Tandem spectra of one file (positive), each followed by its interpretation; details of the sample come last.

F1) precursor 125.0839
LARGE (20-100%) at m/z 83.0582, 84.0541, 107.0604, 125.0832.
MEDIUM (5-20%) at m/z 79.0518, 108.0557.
Losses from the precursor: NH3 to 108.0557. No confident formula. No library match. Retention time: 8.1 min.

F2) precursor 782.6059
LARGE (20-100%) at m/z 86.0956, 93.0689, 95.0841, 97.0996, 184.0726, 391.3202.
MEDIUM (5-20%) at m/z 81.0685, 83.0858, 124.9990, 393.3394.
Ion formula probably C45H85NO7P+. Retention time: 8.1 min.
Peak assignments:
  81.0685 C6H9+
  83.0858 C6H11+
  86.0956 C5H12N+
  93.0689 C7H9+
  95.0841 C7H11+
  97.0996 C7H13+

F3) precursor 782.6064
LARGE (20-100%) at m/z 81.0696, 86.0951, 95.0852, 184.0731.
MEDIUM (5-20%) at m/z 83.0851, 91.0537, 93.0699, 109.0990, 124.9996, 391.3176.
Ion formula probably C45H85NO7P+. A better scan would help confirm this. Retention time: 8.1 min.
Peak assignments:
  81.0696 C6H9+
  83.0851 C6H11+
  86.0951 C5H12N+
  91.0537 C7H7+
  93.0699 C7H9+
  95.0852 C7H11+
  391.3176 C25H43O3+

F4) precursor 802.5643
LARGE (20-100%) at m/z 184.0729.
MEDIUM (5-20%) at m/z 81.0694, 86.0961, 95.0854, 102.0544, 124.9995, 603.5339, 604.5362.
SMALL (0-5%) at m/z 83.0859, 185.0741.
Low-mass fragments fit 102.0544 C4H8NO2+, 95.0854 C7H11+, 86.0961 C5H12N+, 81.0694 C6H9+. No confident formula. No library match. Retention time: 8.1 min.

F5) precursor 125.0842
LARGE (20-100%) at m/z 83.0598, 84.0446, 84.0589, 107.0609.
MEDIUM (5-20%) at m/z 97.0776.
Low-mass fragments fit 84.0446 C4H6NO+. Commonly read as 84.0446 (glutamate or glutamine fragment), though other structures fit. No confident formula. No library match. Retention time: 8.1 min.

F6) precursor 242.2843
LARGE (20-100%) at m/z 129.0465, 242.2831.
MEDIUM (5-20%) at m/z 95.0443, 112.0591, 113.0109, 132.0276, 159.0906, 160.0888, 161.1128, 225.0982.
Ion formula probably C16H36N+. Retention time: 8.2 min.

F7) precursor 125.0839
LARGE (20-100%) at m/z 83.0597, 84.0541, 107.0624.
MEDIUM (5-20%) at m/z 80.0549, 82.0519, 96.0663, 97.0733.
No confident formula. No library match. Retention time: 8.2 min.

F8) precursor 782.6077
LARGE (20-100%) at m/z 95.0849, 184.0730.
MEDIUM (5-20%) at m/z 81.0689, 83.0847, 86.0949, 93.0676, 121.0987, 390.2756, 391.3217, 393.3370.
Likely the lipid PE O-40:4 (C45H84NO7P, [M+H]+). A better scan would help confirm this. Retention time: 8.3 min.
Peak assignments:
  81.0689 C6H9+
  83.0847 C6H11+
  86.0949 C5H12N+
  95.0849 C7H11+
  391.3217 C28H41N+•
  393.3370 C28H43N+•

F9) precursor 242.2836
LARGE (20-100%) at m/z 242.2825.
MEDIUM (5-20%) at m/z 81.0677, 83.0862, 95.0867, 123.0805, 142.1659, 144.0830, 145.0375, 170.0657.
Ion formula probably C16H36N+. A better scan would help confirm this. Retention time: 8.3 min.

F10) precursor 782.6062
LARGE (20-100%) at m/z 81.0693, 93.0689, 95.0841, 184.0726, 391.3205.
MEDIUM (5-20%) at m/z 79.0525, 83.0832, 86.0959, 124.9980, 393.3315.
Ion formula probably C45H85NO7P+. Retention time: 8.3 min.
Peak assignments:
  79.0525 C6H7+
  81.0693 C6H9+
  86.0959 C5H12N+
  93.0689 C7H9+
  95.0841 C7H11+
  393.3315 C25H45O3+

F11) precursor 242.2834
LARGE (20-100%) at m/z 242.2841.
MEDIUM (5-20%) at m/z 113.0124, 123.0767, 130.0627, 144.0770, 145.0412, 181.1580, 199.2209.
Ion formula probably C16H36N+. Retention time: 8.3 min.

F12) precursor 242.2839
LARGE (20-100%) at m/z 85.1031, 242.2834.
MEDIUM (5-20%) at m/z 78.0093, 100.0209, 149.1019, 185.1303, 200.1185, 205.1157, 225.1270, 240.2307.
Ion formula probably C16H36N+. Much of the strong signal is not assigned to this ion. Retention time: 8.4 min.

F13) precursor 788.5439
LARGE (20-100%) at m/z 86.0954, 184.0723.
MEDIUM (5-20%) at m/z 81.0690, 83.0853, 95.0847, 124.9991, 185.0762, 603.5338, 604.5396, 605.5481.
Ion C42H79NO10P+, likely [M+H]+ of C42H78NO10P; structure open. Likely class: Glycerophospholipids. Retention time: 8.4 min.
Peak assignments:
  81.0690 C6H9+
  83.0853 C6H11+
  86.0954 C5H12N+
  95.0847 C7H11+
  603.5338 C39H71O4+ (C3H8NO6P lost)
  604.5396 C35H75NO4P+ (C7H4O6 lost)
  605.5481 C39H73O4+ (C3H6NO6P lost)

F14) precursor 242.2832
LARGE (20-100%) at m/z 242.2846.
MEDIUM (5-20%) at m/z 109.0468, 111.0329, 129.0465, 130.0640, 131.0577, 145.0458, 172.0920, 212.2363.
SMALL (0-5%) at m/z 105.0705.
Ion formula probably C16H36N+. Retention time: 8.4 min.

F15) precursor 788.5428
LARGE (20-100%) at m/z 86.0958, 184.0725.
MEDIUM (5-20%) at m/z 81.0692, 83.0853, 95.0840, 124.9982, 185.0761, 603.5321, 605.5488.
Likely the lipid PS 36:2 (C42H78NO10P, [M+H]+). Retention time: 8.4 min.
Peak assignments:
  81.0692 C6H9+
  83.0853 C6H11+
  86.0958 C5H12N+
  95.0840 C7H11+
  603.5321 C39H71O4+ (C3H8NO6P lost)
  605.5488 C39H73O4+ (C3H6NO6P lost)

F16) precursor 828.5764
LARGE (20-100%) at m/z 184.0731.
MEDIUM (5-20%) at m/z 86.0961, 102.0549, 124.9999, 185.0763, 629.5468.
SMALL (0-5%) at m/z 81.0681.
Ion formula probably C43H84NNaO10P+. Another ion of the same compound would help confirm this. Retention time: 8.5 min.
Peak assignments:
  86.0961 C5H12N+
  102.0549 C4H8NO2+

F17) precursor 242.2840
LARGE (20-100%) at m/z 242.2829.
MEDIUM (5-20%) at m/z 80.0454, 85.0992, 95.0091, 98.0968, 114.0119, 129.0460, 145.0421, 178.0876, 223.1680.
Ion formula probably C16H36N+. Retention time: 8.5 min.

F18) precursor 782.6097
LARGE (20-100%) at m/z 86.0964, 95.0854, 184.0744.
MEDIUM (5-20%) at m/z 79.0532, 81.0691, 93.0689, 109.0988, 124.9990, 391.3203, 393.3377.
Likely the lipid PE O-40:4 (C45H84NO7P, [M+H]+). Retention time: 8.5 min.
Peak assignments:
  79.0532 C6H7+
  81.0691 C6H9+
  86.0964 C5H12N+
  93.0689 C7H9+
  95.0854 C7H11+
  393.3377 C28H43N+•

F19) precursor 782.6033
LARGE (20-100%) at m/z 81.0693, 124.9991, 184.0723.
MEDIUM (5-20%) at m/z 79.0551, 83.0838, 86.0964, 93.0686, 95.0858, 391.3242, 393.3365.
Ion formula probably C45H85NO7P+. Likely class: Glycerophospholipids. Retention time: 8.6 min.
Peak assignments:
  81.0693 C6H9+
  83.0838 C6H11+
  86.0964 C5H12N+
  93.0686 C7H9+
  95.0858 C7H11+

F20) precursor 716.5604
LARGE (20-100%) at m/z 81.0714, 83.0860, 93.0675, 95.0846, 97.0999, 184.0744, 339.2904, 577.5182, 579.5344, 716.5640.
Ion formula probably C40H79NO7P+. Retention time: 8.6 min.
Peak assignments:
  83.0860 C6H11+
  95.0846 C7H11+
  97.0999 C7H13+
  339.2904 C24H37N+•
  577.5182 C37H69O4+ (C3H10NO3P lost)
  579.5344 C37H71O4+ (C3H8NO3P lost)

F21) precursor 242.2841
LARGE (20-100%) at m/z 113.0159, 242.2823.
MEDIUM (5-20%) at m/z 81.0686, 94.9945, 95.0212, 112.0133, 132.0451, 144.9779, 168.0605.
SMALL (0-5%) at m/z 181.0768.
Ion formula probably C16H36N+. Retention time: 8.6 min.

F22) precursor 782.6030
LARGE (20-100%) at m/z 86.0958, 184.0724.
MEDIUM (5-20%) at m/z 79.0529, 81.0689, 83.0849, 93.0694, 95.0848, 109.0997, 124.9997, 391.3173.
Ion formula probably C45H85NO7P+. Retention time: 8.6 min.
Peak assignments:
  79.0529 C6H7+
  81.0689 C6H9+
  83.0849 C6H11+
  86.0958 C5H12N+
  93.0694 C7H9+
  95.0848 C7H11+
  109.0997 C8H13+
  391.3173 C25H43O3+

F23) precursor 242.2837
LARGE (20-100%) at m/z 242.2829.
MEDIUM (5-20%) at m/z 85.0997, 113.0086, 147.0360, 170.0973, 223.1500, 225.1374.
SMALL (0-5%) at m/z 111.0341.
The ion is C16H36N+. Retention time: 8.6 min.

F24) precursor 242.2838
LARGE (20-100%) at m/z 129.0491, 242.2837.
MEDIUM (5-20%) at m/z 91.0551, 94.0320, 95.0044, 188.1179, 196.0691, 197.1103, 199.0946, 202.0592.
Ion formula probably C16H36N+. Retention time: 8.7 min.

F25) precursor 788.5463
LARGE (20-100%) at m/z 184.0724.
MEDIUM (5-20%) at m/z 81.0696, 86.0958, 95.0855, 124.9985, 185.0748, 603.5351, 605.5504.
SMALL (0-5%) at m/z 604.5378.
Likely the lipid PS 36:2 (C42H78NO10P, [M+H]+). Retention time: 8.7 min.
Peak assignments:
  81.0696 C6H9+
  86.0958 C5H12N+
  95.0855 C7H11+
  603.5351 C39H71O4+ (C3H8NO6P lost)
  605.5504 C39H73O4+ (C3H6NO6P lost)

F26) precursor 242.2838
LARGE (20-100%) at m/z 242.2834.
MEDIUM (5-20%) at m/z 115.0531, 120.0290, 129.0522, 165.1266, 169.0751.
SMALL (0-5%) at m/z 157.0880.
Ion formula probably C16H36N+. Retention time: 8.7 min.

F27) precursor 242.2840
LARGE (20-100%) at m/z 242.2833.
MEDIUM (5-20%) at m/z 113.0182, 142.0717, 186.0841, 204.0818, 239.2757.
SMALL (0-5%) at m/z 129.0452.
Ion formula probably C16H36N+. Retention time: 8.7 min.

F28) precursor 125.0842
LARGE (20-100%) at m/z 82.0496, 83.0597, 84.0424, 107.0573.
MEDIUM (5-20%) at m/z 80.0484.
Low-mass fragments fit 80.0484 C5H6N+. No confident formula. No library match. Retention time: 8.7 min.

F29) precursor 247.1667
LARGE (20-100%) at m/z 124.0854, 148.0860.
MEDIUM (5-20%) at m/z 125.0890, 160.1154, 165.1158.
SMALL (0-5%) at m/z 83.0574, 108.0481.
The ion is C12H19N6+. A better scan would help confirm this. Retention time: 8.8 min.
Peak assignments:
  124.0854 C6H10N3+ (C6H9N3 lost)
  148.0860 C8H10N3+ (C4H9N3 lost)

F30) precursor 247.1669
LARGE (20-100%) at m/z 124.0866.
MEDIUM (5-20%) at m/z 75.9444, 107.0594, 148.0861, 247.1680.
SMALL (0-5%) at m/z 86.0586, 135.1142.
Ion formula probably C12H19N6+. Retention time: 8.8 min.
Peak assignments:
  107.0594 C6H7N2+ (C6H12N4 lost)
  124.0866 C6H10N3+ (C6H9N3 lost)
  148.0861 C8H10N3+ (C4H9N3 lost)

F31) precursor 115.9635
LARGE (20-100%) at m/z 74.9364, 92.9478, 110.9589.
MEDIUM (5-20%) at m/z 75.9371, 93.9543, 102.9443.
Likely inorganic or metal-containing ion. Retention time: 8.8 min.

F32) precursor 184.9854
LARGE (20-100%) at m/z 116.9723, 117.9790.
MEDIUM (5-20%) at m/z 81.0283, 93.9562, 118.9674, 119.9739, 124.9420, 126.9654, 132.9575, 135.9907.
Likely inorganic or metal-containing ion. Retention time: 8.8 min.

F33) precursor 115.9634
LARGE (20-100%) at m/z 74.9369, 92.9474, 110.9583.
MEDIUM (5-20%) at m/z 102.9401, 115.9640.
Likely inorganic or metal-containing ion. Retention time: 8.8 min.

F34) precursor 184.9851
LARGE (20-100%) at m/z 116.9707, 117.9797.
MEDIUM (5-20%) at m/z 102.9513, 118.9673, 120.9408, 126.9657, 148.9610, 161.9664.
Likely inorganic or metal-containing ion. Retention time: 8.8 min.

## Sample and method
Organism or sample type: Mus musculus
MS platform: maXis
Study: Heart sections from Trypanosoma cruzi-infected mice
